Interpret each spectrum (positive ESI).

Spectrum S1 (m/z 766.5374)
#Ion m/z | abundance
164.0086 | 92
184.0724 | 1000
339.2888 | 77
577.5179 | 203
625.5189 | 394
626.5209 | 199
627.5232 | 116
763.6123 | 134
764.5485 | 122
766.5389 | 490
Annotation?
Ion formula probably C43H77NO8P+. Likely class: Glycerophospholipids. This scan alone may not settle the call. RT = 11.0 min.
Fragment ions: 766.5389 = C43H77NO8P+ precursor; 626.5209 = C37H73NO4P+; 625.5189 = C41H69O4+; 577.5179 = C37H69O4+; 339.2888 = C21H39O3+; 184.0724 = C5H15NO4P+; 164.0086 = C4H7NO4P+

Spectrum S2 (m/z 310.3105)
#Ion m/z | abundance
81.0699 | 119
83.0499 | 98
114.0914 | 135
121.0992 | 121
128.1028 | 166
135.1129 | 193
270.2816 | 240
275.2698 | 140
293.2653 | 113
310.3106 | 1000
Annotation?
Ion formula probably C20H40NO+. The call may need more than this one scan. RT = 11.1 min

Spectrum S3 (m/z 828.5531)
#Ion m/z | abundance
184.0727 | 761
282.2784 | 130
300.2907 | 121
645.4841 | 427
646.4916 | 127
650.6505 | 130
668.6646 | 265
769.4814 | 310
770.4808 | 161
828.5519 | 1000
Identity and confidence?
A weak lead: PC 40:9, C48H78NO8P, [M+H]+. RT = 11.2 min.
Fragment ions: 828.5519 = C48H79NO8P+ precursor; 769.4814 = C45H70O8P+; 282.2784 = C18H36NO+; 184.0727 = C5H15NO4P+

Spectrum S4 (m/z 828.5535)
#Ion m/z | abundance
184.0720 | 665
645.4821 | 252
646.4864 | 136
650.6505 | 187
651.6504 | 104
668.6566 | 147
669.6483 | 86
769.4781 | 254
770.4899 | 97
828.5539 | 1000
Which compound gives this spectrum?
Ion formula probably C46H80NNaO8P+. Likely class: Glycerophospholipids. This scan alone may not settle the call. RT = 11.2 min.
Fragment ions: 828.5539 = C46H80NNaO8P+ precursor; 769.4781 = C43H71NaO8P+

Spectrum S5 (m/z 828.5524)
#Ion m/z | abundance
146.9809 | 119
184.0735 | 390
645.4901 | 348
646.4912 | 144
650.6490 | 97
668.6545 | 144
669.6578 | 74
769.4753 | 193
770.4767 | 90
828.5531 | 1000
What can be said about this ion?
Ion formula probably C46H80NNaO8P+. Likely class: Glycerophospholipids. This scan alone may not settle the call. RT = 11.2 min.
Fragment ions: 828.5531 = C46H80NNaO8P+ precursor; 769.4753 = C43H71NaO8P+; 146.9809 = C2H5NaO4P+

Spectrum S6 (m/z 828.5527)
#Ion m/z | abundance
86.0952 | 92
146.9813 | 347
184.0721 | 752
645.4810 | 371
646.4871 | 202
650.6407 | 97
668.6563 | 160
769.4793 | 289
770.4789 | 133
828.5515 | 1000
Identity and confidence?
Ion formula probably C46H80NNaO8P+. Likely class: Glycerophospholipids. RT = 11.2 min.
Fragment ions: 828.5515 = C46H80NNaO8P+ precursor; 769.4793 = C43H71NaO8P+; 146.9813 = C2H5NaO4P+; 86.0952 = C5H12N+

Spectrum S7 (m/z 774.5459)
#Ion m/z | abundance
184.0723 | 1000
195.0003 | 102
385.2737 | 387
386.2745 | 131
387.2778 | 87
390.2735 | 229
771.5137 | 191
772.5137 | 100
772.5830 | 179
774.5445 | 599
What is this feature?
Ion formula C45H77NO7P+; adduct and structure open. Likely class: Glycerophospholipids. This scan alone may not settle the call. RT = 11.2 min.
Fragment ions: 774.5445 = C45H77NO7P+ precursor; 184.0723 = C5H15NO4P+

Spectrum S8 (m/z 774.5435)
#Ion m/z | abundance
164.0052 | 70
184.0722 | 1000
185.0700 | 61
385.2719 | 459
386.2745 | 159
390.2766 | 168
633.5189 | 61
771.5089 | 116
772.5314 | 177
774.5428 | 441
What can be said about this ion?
Ion formula probably C45H77NO7P+. Likely class: Glycerophospholipids. RT = 11.2 min.
Fragment ions: 774.5428 = C45H77NO7P+ precursor; 633.5189 = C43H69O3+; 184.0722 = C5H15NO4P+

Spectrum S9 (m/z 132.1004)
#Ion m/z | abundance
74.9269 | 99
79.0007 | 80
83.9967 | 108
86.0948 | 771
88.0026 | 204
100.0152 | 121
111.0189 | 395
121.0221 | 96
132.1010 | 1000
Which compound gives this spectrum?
Ion formula probably C6H14NO2+. This scan alone may not settle the call. RT = 11.3 min

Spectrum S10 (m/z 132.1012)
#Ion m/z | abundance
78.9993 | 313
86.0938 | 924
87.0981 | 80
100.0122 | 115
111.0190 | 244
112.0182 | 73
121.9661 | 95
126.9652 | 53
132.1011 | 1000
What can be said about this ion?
Ion formula C6H14NO2+; adduct and structure open. This scan alone may not settle the call. RT = 11.3 min

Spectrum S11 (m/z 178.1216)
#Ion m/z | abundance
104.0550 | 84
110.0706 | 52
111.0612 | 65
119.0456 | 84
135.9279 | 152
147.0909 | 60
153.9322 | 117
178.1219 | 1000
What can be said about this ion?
Ion formula probably C11H16NO+. This scan alone may not settle the call. RT = 11.3 min

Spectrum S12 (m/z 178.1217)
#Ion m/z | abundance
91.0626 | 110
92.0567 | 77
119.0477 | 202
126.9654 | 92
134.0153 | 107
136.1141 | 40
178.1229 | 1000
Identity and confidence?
Ion formula probably C11H16NO+. RT = 11.3 min

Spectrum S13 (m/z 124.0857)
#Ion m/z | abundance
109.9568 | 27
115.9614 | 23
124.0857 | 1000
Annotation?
Ion formula C6H10N3+; adduct and structure open. This scan alone may not settle the call. RT = 11.3 min

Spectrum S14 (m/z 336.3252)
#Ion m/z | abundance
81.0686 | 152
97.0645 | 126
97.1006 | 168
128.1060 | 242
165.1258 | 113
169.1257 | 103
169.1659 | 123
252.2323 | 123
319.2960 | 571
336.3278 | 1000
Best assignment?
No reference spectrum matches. Formula candidates: C22H42NO+ (score 0.84, explains 61%). The first would be C22H41NO as [M+H]+. Under C22H42NO+: fragment formulas: 319.2960 C22H39O+, 252.2323 C16H30NO+, 165.1258 C11H17O+, 128.1060 C7H14NO+, 97.1006 C7H13+, 97.0645 C6H9O+, 81.0686 C6H9+. Neutral losses: NH3 to 319.2960. RT = 11.3 min

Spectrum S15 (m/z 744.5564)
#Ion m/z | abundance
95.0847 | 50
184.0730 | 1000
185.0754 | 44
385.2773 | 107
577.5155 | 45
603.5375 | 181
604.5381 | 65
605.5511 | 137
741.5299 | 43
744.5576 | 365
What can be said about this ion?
Ion formula probably C41H79NO8P+. Likely class: Glycerophospholipids. RT = 11.3 min.
Fragment ions: 744.5576 = C41H79NO8P+ precursor; 605.5511 = C39H73O4+; 577.5155 = C37H69O4+; 95.0847 = C7H11+

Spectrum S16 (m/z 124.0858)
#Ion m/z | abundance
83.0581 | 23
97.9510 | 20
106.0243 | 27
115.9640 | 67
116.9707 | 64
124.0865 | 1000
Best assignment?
Ion formula C6H10N3+; adduct and structure open. This scan alone may not settle the call. RT = 11.4 min

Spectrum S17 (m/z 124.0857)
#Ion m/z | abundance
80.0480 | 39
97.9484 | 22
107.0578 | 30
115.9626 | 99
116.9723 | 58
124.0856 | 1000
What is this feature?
Ion formula C6H10N3+; adduct and structure open. This scan alone may not settle the call. RT = 11.4 min

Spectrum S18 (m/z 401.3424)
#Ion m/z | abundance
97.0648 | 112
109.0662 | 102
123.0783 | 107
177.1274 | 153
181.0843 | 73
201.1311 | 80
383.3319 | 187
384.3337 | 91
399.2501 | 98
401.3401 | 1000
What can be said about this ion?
Ion formula C27H45O2+; adduct and structure open. This scan alone may not settle the call. RT = 11.4 min

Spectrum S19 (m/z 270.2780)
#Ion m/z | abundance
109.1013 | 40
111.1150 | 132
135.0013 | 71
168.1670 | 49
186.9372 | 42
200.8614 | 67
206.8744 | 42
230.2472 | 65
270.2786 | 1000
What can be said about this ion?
Ion formula probably C17H36NO+. RT = 11.5 min

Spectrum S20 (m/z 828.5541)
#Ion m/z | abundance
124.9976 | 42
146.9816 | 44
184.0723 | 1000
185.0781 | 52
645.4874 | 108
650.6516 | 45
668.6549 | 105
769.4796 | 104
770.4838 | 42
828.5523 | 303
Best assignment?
C48H79NO8P+; most likely C48H78NO8P as [M+H]+. No structure assigned. Likely class: Glycerophospholipids. RT = 11.5 min.
Fragment ions: 828.5523 = C48H79NO8P+ precursor; 769.4796 = C45H70O8P+; 645.4874 = C43H65O4+; 184.0723 = C5H15NO4P+; 124.9976 = C2H6O4P+

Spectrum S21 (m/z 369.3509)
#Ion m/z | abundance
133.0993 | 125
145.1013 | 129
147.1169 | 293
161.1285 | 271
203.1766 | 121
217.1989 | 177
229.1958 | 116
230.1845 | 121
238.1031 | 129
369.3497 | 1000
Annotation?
Ion formula probably C27H45+. RT = 11.5 min

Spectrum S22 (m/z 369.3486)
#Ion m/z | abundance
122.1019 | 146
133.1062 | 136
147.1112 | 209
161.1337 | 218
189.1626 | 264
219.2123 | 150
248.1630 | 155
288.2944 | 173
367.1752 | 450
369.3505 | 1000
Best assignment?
Ion formula probably C27H45+. This scan alone may not settle the call. RT = 11.6 min

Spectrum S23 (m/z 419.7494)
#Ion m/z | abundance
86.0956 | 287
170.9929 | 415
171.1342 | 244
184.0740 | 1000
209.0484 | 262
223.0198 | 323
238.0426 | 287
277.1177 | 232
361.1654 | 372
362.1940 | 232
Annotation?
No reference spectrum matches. Formula: undetermined. Fragments with one fitting formula: 86.0956 C5H12N+. RT = 11.8 min

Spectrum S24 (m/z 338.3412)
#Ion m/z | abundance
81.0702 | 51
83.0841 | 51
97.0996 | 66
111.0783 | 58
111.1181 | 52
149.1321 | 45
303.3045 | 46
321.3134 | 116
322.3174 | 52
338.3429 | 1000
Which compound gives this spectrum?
A weak lead: FA 22:1 amide, C22H43NO, [M+H]+. RT = 11.9 min.
Fragment ions: 338.3429 = C22H44NO+ precursor; 321.3134 = C22H41O+; 303.3045 = C22H39+; 149.1321 = C11H17+; 111.0783 = C7H11O+; 97.0996 = C7H13+; 83.0841 = C6H11+; 81.0702 = C6H9+

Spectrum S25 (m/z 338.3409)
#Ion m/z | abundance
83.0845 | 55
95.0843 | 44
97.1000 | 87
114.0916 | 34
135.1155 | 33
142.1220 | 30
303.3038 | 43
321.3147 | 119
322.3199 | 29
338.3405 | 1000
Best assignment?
C22H44NO+; most likely C22H43NO as [M+H]+. No structure assigned. Likely class: Fatty Acyls. RT = 11.9 min.
Fragment ions: 338.3405 = C22H44NO+ precursor; 321.3147 = C22H41O+; 303.3038 = C22H39+; 142.1220 = C8H16NO+; 135.1155 = C10H15+; 114.0916 = C6H12NO+; 97.1000 = C7H13+; 95.0843 = C7H11+; 83.0845 = C6H11+

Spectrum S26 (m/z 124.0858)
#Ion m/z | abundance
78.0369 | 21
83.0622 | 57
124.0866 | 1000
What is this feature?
Ion formula C6H10N3+; adduct and structure open. This scan alone may not settle the call. RT = 11.9 min

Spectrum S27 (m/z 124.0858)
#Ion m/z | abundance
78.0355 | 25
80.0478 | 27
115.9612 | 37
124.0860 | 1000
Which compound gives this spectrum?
Ion formula probably C6H10N3+. This scan alone may not settle the call. RT = 11.9 min

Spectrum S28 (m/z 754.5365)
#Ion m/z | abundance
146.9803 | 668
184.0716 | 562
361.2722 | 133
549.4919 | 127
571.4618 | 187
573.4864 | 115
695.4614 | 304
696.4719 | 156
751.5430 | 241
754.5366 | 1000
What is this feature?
Ion formula probably C42H77NO8P+. RT = 11.9 min.
Fragment ions: 754.5366 = C42H77NO8P+ precursor; 695.4614 = C39H68O8P+; 573.4864 = C37H65O4+; 549.4919 = C32H70O4P+; 361.2722 = C23H37O3+; 184.0716 = C5H15NO4P+

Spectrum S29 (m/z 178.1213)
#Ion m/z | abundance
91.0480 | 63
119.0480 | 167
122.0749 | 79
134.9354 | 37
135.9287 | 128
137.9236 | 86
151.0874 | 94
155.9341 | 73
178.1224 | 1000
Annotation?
Ion formula probably C11H16NO+. This scan alone may not settle the call. RT = 12.1 min

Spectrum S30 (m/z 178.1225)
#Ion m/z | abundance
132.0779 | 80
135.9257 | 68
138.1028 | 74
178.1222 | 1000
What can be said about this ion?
Ion formula probably C11H16NO+. RT = 12.1 min

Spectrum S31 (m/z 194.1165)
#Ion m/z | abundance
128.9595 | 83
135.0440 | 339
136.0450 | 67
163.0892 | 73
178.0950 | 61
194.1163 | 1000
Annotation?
Ion formula probably C11H16NO2+. RT = 12.2 min.
Fragment ions: 194.1163 = C11H16NO2+ precursor; 135.0440 = C8H7O2+

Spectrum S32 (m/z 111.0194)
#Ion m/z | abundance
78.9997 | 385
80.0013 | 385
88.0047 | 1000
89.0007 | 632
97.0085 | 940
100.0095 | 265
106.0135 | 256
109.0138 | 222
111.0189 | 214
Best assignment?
Ion formula probably C2H8O3P+. This scan alone may not settle the call. Much of the strong signal is not assigned to this ion. RT = 12.2 min

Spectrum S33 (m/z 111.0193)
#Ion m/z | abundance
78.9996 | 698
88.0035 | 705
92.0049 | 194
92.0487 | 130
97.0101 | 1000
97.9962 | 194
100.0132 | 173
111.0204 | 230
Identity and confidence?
Ion formula probably C2H8O3P+. This scan alone may not settle the call. Much of the strong signal is not assigned to this ion. RT = 12.3 min

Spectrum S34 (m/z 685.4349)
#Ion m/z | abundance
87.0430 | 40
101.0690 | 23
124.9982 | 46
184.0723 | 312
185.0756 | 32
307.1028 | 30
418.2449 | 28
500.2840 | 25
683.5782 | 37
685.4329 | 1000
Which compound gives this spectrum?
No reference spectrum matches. Formula: undetermined. Fragments with one fitting formula: 101.0690 C4H9N2O+, 87.0430 C4H7O2+. RT = 12.3 min

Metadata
Species: Mus musculus
MS platform: Bruker impact HD (Q-TOF)
Study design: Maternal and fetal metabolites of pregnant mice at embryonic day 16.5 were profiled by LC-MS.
Time: embryonic day 16.5
Study: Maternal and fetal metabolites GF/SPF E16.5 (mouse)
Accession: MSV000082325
